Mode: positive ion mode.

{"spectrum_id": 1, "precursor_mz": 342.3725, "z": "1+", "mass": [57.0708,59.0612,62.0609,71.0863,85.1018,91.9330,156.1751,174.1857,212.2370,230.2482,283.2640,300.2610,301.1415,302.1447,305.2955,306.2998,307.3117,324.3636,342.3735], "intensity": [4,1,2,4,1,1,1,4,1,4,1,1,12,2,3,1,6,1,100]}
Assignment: By mass alone: 174.1857 C10H24NO+, 156.1751 C10H22N+, 71.0863 C5H11+, 62.0609 C2H8NO+, 59.0612 C2H7N2+, 57.0708 C4H9+. tR 3.9 min.

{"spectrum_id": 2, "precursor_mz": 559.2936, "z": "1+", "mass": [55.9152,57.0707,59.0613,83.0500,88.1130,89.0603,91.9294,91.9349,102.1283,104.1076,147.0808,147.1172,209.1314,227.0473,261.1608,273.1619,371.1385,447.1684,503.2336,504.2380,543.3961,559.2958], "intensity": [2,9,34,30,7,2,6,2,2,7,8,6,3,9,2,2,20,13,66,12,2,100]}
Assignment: Mass differences fit C4H8 to 503.2336. By mass alone: 104.1076 C5H14NO+, 88.1130 C5H14N+, 59.0613 C2H7N2+, 57.0707 C4H9+. tR 3.9 min.

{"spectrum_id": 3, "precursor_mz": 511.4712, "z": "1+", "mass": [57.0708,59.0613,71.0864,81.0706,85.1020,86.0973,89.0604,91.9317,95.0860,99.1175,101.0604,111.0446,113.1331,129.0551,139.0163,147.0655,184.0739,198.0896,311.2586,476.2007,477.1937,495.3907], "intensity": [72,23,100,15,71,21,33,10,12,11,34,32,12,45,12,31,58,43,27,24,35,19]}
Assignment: By mass alone: 113.1331 C8H17+, 99.1175 C7H15+, 95.0860 C7H11+, 89.0604 C4H9O2+, 86.0973 C5H12N+, 85.1020 C6H13+, 81.0706 C6H9+, 71.0864 C5H11+, 59.0613 C2H7N2+, 57.0708 C4H9+. tR 3.9 min.

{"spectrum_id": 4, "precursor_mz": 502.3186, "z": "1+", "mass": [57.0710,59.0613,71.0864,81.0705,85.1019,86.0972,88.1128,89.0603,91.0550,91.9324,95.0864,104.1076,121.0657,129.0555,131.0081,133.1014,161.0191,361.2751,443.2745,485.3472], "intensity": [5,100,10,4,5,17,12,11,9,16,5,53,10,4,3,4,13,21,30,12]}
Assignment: The ion is C29H44NO6+. This scan alone may not settle the call. Much of the strong signal is not assigned to this ion. tR 3.9 min.

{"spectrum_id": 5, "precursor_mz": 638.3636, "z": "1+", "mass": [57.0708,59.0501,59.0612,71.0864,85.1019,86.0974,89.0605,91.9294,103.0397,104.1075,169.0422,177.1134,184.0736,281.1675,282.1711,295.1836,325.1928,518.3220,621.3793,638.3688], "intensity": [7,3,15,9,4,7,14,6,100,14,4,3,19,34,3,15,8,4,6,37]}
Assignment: Ion formula probably C31H57ClNO10+. tR 3.9 min.
Peak assignments: 638.3688 = C31H57ClNO10+ precursor | 325.1928 = C19H30ClO2+ | 295.1836 = C18H28ClO+ | 281.1675 = C17H26ClO+ | 103.0397 = C4H7O3+ | 89.0605 = C4H9O2+ | 71.0864 = C5H11+ | 57.0708 = C4H9+
Candidates for C31H53ClO10 [M+NH4]+, with the chance of each: 19% CCCCCCCCCc1ccc(OCCOCCOCCOCCOCCOCCOCCOCC(=O)O)c(Cl)c1 (in silico) | 81% other

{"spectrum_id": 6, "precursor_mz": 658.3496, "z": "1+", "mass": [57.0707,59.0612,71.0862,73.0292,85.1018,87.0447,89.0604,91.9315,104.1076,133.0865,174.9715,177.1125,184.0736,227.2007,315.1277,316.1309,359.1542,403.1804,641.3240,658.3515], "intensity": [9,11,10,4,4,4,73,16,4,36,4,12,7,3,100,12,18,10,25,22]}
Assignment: Mass differences fit NH3 to 641.3240. By mass alone: 89.0604 C4H9O2+, 71.0862 C5H11+, 59.0612 C2H7N2+, 57.0707 C4H9+. tR 3.9 min.

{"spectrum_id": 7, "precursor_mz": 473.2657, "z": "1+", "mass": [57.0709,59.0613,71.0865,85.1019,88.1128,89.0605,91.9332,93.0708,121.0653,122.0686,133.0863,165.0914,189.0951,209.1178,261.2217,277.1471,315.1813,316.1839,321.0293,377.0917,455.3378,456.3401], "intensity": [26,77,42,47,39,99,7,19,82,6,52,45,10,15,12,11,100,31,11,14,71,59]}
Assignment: Ranked ion formulas (unconfirmed): C26H37N2O6+ (score 0.10, explains 79%). By mass alone: 93.0708 C7H9+, 89.0605 C4H9O2+, 88.1128 C5H14N+, 85.1019 C6H13+, 71.0865 C5H11+, 59.0613 C2H7N2+, 57.0709 C4H9+. tR 3.9 min.

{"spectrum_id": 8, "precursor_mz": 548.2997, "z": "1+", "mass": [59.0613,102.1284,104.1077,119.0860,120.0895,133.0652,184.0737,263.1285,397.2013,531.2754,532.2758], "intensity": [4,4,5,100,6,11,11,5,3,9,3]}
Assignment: Ion formula probably C33H42NO6+. tR 3.9 min.
Peak assignments: 531.2754 = C33H39O6+ (NH3 lost) | 263.1285 = C15H19O4+ | 133.0652 = C9H9O+ | 119.0860 = C9H11+

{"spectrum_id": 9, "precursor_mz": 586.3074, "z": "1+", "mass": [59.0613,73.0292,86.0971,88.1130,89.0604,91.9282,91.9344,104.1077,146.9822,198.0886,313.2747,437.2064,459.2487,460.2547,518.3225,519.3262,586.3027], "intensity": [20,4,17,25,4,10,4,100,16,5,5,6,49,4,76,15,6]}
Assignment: By mass alone: 104.1077 C5H14NO+, 88.1130 C5H14N+, 86.0971 C5H12N+, 59.0613 C2H7N2+. tR 3.9 min.

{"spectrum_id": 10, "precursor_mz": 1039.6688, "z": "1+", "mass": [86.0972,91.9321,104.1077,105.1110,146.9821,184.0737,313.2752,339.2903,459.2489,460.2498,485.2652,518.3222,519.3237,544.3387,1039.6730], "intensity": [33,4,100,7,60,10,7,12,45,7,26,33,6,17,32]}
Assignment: Probably LPC 18:2, C26H50NO7P, as [2M+H]+. Another ion of the same compound would help confirm this. tR 3.8 min.
Peak assignments: 1039.6730 = C52H101N2O14P2+ precursor | 339.2903 = C21H39O3+ | 313.2752 = C19H37O3+ | 104.1077 = C5H14NO+ | 86.0972 = C5H12N+

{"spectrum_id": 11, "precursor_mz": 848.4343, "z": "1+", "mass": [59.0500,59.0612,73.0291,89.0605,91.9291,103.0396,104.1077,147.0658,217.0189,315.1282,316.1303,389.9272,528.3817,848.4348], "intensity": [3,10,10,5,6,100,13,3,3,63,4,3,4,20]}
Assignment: By mass alone: 104.1077 C5H14NO+, 103.0396 C4H7O3+, 89.0605 C4H9O2+, 73.0291 C3H5O2+, 59.0612 C2H7N2+. tR 3.9 min.

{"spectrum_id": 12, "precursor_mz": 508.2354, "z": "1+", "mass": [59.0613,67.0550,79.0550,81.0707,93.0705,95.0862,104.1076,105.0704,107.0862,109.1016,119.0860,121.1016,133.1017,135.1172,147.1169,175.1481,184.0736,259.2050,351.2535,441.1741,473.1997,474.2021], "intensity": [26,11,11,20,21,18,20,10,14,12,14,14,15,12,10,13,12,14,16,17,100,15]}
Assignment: Ranked ion formulas (unconfirmed): C25H35KN5O4+ (score 0.26, explains 100%). Mass differences fit H2O + NH3 to 473.1997. By mass alone: 135.1172 C10H15+, 133.1017 C10H13+, 121.1016 C9H13+, 119.0860 C9H11+, 109.1016 C8H13+, 107.0862 C8H11+, 105.0704 C8H9+, 104.1076 C5H14NO+, 95.0862 C7H11+, 93.0705 C7H9+, 81.0707 C6H9+, 79.0550 C6H7+, 67.0550 C5H7+, 59.0613 C2H7N2+. tR 3.9 min.

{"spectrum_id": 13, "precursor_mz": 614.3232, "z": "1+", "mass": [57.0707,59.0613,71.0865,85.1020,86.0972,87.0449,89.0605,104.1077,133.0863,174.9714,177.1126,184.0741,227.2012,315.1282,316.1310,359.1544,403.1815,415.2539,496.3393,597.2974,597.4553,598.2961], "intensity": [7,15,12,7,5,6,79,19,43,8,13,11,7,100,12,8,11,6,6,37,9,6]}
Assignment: Mass differences fit NH3 to 597.2974. By mass alone: 104.1077 C5H14NO+, 89.0605 C4H9O2+, 87.0449 C4H7O2+, 86.0972 C5H12N+, 85.1020 C6H13+, 71.0865 C5H11+, 59.0613 C2H7N2+, 57.0707 C4H9+. tR 3.9 min.

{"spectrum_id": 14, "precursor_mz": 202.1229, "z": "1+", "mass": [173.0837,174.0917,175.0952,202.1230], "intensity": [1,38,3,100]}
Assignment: [M+H]+ of C13H15NO; best candidate, uncertain: 6-ethoxy-2,4-dimethylquinoline, CCOc1ccc2nc(C)cc(C)c2c1. tR 3.9 min.
Peak assignments: 202.1230 = C13H16NO+ precursor | 174.0917 = C11H12NO+ (C2H4 lost)
Candidates for C13H15NO [M+H]+, with the chance of each: 66% 6-ethoxy-2,4-dimethylquinoline, CCOc1ccc2nc(C)cc(C)c2c1 | 34% other

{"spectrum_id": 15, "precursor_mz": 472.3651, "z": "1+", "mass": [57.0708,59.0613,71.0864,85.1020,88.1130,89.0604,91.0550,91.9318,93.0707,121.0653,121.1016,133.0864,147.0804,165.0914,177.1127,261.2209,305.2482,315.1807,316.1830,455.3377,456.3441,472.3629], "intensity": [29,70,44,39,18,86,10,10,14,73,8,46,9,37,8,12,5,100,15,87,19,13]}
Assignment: C26H50NO6+; most likely C26H46O6 as [M+NH4]+. No structure assigned. tR 3.9 min.
Peak assignments: 472.3629 = C26H50NO6+ precursor | 455.3377 = C26H47O6+ (NH3 lost) | 315.1807 = C16H27O6+ | 165.0914 = C10H13O2+ | 147.0804 = C10H11O+ | 121.1016 = C9H13+ | 121.0653 = C8H9O+ | 93.0707 = C7H9+ | 91.0550 = C7H7+ | 85.1020 = C6H13+ | 71.0864 = C5H11+ | 57.0708 = C4H9+

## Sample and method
Source: Homo sapiens
Instrument: Q-Exactive
Preparation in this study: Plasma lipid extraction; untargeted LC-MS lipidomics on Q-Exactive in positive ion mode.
Material: plasma
Clinical group: early-stage lung cancer
Method: positive mode LC-MS, Q-Exactive
Data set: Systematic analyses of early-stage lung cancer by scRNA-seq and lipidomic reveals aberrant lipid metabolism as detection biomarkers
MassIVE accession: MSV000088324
